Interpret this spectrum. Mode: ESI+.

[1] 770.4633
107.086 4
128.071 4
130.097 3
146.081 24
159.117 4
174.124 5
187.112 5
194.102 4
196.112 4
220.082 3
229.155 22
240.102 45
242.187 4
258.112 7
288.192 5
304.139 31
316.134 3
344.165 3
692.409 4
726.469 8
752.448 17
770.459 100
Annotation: By mass alone: 159.117 C12H15+, 146.081 C6H12NO3+, 130.097 C5H12N3O+, 128.071 C6H10NO2+, 107.086 C8H11+. No confident formula. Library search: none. Eluted at 3.2 min.

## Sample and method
Species: Streptomyces sp.
Mass spectrometer: Q Exactive
Study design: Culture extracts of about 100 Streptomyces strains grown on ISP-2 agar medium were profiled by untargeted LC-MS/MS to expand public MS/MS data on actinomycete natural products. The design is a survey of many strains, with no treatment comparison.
This injection: extract: methanol; material: culture extract; method: C18 reversed phase, positive mode DDA, Q Exactive; time: 14 days; medium: ISP-2 agar
Project: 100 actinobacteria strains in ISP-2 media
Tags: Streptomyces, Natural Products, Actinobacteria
